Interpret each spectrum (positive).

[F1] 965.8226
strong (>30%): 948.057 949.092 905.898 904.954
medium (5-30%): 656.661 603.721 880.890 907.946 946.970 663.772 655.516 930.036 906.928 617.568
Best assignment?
Ion formula probably C61H109N2O6+. This ion alone may not settle the call. Retention time: 27.6 min.

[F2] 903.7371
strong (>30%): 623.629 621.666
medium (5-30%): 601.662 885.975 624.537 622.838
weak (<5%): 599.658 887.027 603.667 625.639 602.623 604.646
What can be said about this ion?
Composition C57H100NaO6+; not identified further. This scan alone may not settle the call. Retention time: 27.3 min.

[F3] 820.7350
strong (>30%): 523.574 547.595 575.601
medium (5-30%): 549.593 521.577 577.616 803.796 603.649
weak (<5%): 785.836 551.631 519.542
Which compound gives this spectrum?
Ion formula probably C51H98NO6+. This scan alone may not settle the call. Retention time: 27.3 min.

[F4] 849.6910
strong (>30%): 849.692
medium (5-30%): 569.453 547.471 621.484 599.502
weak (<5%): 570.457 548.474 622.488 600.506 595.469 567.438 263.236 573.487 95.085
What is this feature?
Ion formula probably C53H94NaO6+. Retention time: 26.8 min.
Fragment ions: 849.692 C53H94NaO6+ (precursor); 621.484 C39H66NaO4+; 599.502 C39H67O4+; 573.487 C37H65O4+; 547.471 C35H63O4+; 263.236 C18H31O+; 95.085 C7H11+

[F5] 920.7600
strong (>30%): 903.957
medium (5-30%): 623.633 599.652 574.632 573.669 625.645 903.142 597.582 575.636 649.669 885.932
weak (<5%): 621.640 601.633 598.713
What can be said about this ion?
Ion formula probably C59H100NO6+. The selected precursor is its M+2 isotope peak. Retention time: 26.6 min.

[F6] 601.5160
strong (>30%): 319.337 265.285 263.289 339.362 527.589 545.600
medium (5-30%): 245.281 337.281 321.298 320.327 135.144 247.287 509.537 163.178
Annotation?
Ion formula probably C39H69O4+. This scan alone may not settle the call. Retention time: 27.3 min.

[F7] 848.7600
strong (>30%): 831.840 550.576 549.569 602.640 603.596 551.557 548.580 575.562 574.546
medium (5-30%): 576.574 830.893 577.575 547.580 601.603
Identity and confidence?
Ion formula probably C53H100NO6+. The selected precursor is its M+2 isotope peak. Retention time: 27.3 min.

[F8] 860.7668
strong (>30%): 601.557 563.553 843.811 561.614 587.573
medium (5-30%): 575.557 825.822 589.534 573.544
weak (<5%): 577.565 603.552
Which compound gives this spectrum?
Composition C54H102NO6+; not identified further. This scan alone may not settle the call. Retention time: 27.5 min.

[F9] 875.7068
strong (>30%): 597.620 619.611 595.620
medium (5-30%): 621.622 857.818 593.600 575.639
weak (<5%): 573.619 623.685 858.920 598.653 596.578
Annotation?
Composition C55H96NaO6+; not identified further. This scan alone may not settle the call. Retention time: 27.0 min.

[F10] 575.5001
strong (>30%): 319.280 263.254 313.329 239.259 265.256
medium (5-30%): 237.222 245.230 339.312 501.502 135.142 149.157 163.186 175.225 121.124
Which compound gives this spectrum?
Composition C37H67O4+; not identified further. This scan alone may not settle the call. Retention time: 27.3 min.

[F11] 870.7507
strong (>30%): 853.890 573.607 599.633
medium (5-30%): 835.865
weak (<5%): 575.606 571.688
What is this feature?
Composition C55H100NO6+; not identified further. This scan alone may not settle the call. Retention time: 26.8 min.

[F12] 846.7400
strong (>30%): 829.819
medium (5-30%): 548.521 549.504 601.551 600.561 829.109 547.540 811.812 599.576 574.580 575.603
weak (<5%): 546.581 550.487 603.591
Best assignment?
Ion formula probably C53H98NO6+. The selected precursor is its M+2 isotope peak. Retention time: 26.8 min.

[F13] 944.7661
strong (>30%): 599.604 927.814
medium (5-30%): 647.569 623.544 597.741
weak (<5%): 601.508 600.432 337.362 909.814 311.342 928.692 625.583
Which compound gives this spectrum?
Ion formula probably C61H102NO6+. Retention time: 26.5 min.

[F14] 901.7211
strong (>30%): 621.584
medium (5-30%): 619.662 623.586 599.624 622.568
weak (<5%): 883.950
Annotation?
Composition C57H98NaO6+; not identified further. This ion alone may not settle the call. Retention time: 26.9 min.

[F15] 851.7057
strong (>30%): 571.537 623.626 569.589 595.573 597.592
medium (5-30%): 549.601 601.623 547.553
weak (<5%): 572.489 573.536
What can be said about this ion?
Composition C53H96NaO6+; not identified further. This scan alone may not settle the call. Retention time: 27.3 min.

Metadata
Organism: Homo sapiens
MS platform: LTQ Velos ETD
Method: LC-MS/MS lipidomics, positive mode
Material: blood plasma
Data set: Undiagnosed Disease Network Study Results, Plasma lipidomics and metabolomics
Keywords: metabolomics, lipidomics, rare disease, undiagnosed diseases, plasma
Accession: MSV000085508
